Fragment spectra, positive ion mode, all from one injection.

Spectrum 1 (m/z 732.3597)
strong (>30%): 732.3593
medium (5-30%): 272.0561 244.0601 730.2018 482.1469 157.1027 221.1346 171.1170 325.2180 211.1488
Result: By mass alone: 171.1170 C13H15+. Elutes at 4.4 min.

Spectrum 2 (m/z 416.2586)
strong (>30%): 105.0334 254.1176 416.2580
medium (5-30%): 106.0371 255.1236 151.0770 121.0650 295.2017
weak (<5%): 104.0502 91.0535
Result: Ranked ion formulas (unconfirmed): C20H38N3O4S+, score 0.14. By mass alone: 121.0650 C8H9O+. Elutes at 8.5 min.

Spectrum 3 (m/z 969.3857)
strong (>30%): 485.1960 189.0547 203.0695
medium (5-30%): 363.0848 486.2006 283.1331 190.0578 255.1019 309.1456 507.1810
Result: Likely formula C30H28O6 ([2M+H]+, ion C60H57O12+). Another ion of the same compound would help confirm this. Estimated probability 0.70. Elutes at 8.4 min.
Annotated peaks: 507.1810 C32H27O6+; 485.1960 C30H29O6+; 283.1331 C18H19O3+; 255.1019 C16H15O3+; 203.0695 C12H11O3+; 189.0547 C11H9O3+

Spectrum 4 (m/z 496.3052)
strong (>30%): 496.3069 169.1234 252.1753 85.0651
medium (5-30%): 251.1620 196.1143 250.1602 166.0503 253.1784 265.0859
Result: By mass alone: 85.0651 C5H9O+. Elutes at 9.1 min.

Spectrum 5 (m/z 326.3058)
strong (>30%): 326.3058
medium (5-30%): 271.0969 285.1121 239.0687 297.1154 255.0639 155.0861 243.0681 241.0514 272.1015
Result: Composition C20H40NO2+; not identified further. Elutes at 8.9 min.

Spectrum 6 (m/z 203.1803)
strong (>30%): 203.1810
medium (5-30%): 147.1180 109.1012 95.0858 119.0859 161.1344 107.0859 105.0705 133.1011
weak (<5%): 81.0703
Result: Composition C15H23+; not identified further. Estimated probability 1.00. Elutes at 5.6 min.
Annotated peaks: 203.1810 precursor; 133.1011 C10H13+ (C5H10 lost); 119.0859 C9H11+ (C6H12 lost); 109.1012 C8H13+ (C7H10 lost); 107.0859 C8H11+ (C7H12 lost); 105.0705 C8H9+ (C7H14 lost); 95.0858 C7H11+ (C8H12 lost); 81.0703 C6H9+ (C9H14 lost)

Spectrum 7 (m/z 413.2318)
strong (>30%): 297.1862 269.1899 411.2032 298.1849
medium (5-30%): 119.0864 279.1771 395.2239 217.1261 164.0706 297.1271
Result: Likely formula C25H32O5 ([M+H]+, ion C25H33O5+). Estimated probability 0.78. Elutes at 5.9 min.
Annotated peaks: 297.1862 C20H25O2+ (C5H8O3 lost); 297.1271 C22H17O+ (C3H16O4 lost); 269.1899 C19H25O+ (C6H8O4 lost); 119.0864 C9H11+

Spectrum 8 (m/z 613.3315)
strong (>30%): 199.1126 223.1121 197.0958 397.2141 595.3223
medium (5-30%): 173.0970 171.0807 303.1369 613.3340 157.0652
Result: Losses from the precursor: H2O to 595.3223. Elutes at 4.6 min.

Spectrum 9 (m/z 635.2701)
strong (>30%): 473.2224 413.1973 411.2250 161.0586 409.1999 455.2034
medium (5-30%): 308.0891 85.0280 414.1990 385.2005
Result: Ion formula probably C32H43O13+. Estimated probability 0.84. Elutes at 3.9 min.
Annotated peaks: 413.1973 C24H29O6+; 409.1999 C25H29O5+; 385.2005 C23H29O5+; 308.0891 C15H16O7+•; 85.0280 C4H5O2+

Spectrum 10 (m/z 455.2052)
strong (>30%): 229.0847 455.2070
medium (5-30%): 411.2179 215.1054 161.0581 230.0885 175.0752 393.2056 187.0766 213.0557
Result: Ion formula probably C24H32NaO7+. Estimated probability 0.77. Elutes at 5.3 min.
Annotated peaks: 455.2070 precursor; 393.2056 C23H30NaO4+ (CH2O3 lost); 229.0847 C12H14NaO3+; 215.1054 C12H16NaO2+; 213.0557 C13H9O3+; 175.0752 C11H11O2+; 161.0581 C8H10NaO2+

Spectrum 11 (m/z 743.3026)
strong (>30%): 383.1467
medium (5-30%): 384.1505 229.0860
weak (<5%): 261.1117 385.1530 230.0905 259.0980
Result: Ion formula probably C40H48NaO12+. Estimated probability 0.81. Elutes at 5.5 min.
Annotated peaks: 383.1467 C20H24NaO6+; 229.0860 C14H13O3+

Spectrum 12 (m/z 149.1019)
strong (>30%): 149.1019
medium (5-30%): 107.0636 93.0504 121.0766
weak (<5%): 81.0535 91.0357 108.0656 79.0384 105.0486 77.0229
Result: Not annotated. Elutes at 6.9 min.

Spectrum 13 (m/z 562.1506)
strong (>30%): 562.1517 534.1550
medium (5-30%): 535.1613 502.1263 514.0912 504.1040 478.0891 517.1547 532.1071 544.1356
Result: Losses from the precursor: CO to 534.1550. Elutes at 8.6 min.

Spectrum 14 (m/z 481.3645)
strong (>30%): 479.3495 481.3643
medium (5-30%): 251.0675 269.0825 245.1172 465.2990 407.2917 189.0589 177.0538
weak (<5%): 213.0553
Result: Ranked ion formulas (unconfirmed): C27H49N2O5+, score 0.63. Assuming C27H49N2O5+: fragments: 407.2917 C23H39N2O4+, 245.1172 C15H17O3+, 213.0553 C13H9O3+. Elutes at 9.6 min.

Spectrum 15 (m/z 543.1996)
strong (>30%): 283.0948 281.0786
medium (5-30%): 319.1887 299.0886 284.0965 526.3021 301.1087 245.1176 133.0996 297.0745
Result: Ion formula probably C30H32NaO8+. Estimated probability 0.82. Elutes at 3.9 min.
Annotated peaks: 301.1087 C17H17O5+; 299.0886 C15H16NaO5+; 297.0745 C15H14NaO5+; 283.0948 C15H16NaO4+; 281.0786 C15H14NaO4+; 245.1176 C15H17O3+

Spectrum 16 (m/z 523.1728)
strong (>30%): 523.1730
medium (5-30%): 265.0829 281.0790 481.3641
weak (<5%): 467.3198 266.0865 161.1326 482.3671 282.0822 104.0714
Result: By mass alone: 161.1326 C12H17+, 104.0714 C4H10NO2+. Elutes at 8.5 min.

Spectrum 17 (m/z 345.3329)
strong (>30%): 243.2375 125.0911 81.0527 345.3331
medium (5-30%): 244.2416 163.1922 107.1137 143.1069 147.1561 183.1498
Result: By mass alone: 143.1069 C8H15O2+. Elutes at 7.8 min.

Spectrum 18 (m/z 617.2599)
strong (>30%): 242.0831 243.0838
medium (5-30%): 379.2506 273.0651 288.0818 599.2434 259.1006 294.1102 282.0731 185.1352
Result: Unassigned. Elutes at 4.2 min.

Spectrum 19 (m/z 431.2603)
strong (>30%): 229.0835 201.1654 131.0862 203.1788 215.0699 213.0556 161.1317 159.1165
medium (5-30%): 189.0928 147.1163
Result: By mass alone: 159.1165 C12H15+, 147.1163 C11H15+, 131.0862 C10H11+. Elutes at 8.7 min.

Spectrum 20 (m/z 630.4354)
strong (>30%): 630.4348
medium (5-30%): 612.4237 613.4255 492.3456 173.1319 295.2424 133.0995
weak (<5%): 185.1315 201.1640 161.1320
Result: Losses from the precursor: H2O to 612.4237. By mass alone: 161.1320 C12H17+. Elutes at 7.3 min.

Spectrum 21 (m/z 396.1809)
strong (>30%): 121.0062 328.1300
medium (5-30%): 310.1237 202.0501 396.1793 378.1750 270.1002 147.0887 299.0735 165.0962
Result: Ion formula probably C23H26NO5+. Elutes at 8.0 min.

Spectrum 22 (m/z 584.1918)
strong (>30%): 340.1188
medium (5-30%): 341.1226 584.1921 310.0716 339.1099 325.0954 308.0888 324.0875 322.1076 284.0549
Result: [M+H]+ of C33H29NO9; a weak lead is Cn1c2c(OC3c4c(ccc5ccc(=O)oc45)OC(C)(C)C3O)c(O)ccc2c(=O)c2c(O)cc3c(c21)C=CC(C)(C)O3 or something close to it. Class: Quinolines and derivatives. Estimated probability 0.52. Elutes at 7.7 min.
Possible structures for C33H29NO9 [M+H]+ (probability): Cn1c2c(OC3c4c(ccc5ccc(=O)oc45)OC(C)(C)C3O)c(O)ccc2c(=O)c2c(O)cc3c(c21)C=CC(C)(C)O3: 0.41; not listed: 0.59
Annotated peaks: 584.1921 precursor; 340.1188 C19H18NO5+; 339.1099 C19H17NO5+•; 324.0875 C18H14NO5+; 322.1076 C19H16NO4+; 310.0716 C17H12NO5+; 284.0549 C15H10NO5+

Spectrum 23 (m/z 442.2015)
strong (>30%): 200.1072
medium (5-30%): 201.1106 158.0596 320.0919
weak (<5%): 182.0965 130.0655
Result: Ion formula probably C28H28NO4+. Estimated probability 0.50. Elutes at 7.1 min.
Annotated peaks: 320.0919 C19H14NO4+ (C9H14 lost); 200.1072 C13H14NO+; 182.0965 C13H12N+; 158.0596 C10H8NO+

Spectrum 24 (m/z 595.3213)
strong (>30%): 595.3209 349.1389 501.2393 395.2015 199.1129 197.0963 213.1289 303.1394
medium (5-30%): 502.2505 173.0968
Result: No confident match or formula. Elutes at 4.6 min.

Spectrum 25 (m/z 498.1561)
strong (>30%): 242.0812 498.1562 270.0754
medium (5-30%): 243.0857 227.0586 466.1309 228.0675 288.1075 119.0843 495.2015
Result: Ranked ion formulas (unconfirmed): C24H29NNaO7S+, score 0.18. Elutes at 4.2 min.

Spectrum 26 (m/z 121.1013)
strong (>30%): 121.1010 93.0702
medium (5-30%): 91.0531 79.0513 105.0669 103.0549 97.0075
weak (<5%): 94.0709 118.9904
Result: Composition C9H13+; not identified further. A better scan would help confirm this. Estimated probability 0.98. Elutes at 7.6 min.
Possible structures for C9H14O [M+H-H2O]+ (probability): 2-methylocta-3,5,7-trien-2-ol, C=CC=CC=CC(C)(C)O: 0.12; nona-3,5,7-trien-2-ol, CC=CC=CC=CC(C)O: 0.08; 2,6-dimethylhept-5-en-3-yn-2-ol, CC(C)=CC#CC(C)(C)O: 0.04; not listed: 0.76
Annotated peaks: 121.1010 precursor; 93.0702 C7H9+ (C2H4 lost)

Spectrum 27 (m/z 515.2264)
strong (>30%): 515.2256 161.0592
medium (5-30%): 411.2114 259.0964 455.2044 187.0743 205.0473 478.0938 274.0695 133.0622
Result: Ion formula probably C26H36NaO9+. Estimated probability 0.58. Elutes at 5.2 min.
Annotated peaks: 515.2256 precursor; 455.2044 C24H32NaO7+ (C2H4O2 lost); 274.0695 C11H14O8+•; 259.0964 C15H15O4+; 205.0473 C9H10NaO4+; 161.0592 C10H9O2+; 133.0622 C7H10NaO+

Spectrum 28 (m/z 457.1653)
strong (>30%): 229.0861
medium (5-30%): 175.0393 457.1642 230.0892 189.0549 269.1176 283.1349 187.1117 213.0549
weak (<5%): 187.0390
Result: Ion formula probably C28H25O6+. Estimated probability 0.82. Elutes at 6.0 min.
Annotated peaks: 457.1642 precursor; 269.1176 C17H17O3+ (C11H8O3 lost); 229.0861 C14H13O3+; 213.0549 C13H9O3+; 189.0549 C11H9O3+; 187.1117 C13H15O+; 187.0390 C11H7O3+; 175.0393 C10H7O3+

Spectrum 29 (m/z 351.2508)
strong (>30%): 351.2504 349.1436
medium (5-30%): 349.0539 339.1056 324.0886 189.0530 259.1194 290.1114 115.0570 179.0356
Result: Ion formula probably C19H36NaO4+. Another ion of the same compound would help confirm this. Elutes at 8.4 min.

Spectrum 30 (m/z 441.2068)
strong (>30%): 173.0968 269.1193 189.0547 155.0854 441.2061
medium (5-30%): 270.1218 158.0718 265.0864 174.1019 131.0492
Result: By mass alone: 155.0854 C12H11+. Elutes at 8.2 min.

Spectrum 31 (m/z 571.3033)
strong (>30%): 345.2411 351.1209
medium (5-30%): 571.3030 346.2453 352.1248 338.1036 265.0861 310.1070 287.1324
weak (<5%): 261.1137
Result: Ranked ion formulas (unconfirmed): C26H48N2NaO8S+, score 0.15. Elutes at 8.4 min.

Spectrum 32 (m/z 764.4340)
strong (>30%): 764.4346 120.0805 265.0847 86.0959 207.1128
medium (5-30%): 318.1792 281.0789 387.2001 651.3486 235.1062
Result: By mass alone: 120.0805 C8H10N+, 86.0959 C5H12N+. Often a marker: 120.0805 (phenylalanine immonium), 86.0959 (leucine or isoleucine immonium); isomers are possible. Elutes at 6.1 min.

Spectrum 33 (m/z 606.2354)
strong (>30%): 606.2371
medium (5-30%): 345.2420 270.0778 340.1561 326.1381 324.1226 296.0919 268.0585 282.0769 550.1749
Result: Not annotated. Elutes at 8.1 min.

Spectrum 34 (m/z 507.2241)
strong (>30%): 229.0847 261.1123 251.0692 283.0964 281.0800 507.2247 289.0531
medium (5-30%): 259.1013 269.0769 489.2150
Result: Ion formula probably C26H35O10+. A better scan would help confirm this. Elutes at 3.9 min.

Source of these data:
Organism or sample type: Citrus sinensis
Mass spectrometer: maXis 4G
Preparation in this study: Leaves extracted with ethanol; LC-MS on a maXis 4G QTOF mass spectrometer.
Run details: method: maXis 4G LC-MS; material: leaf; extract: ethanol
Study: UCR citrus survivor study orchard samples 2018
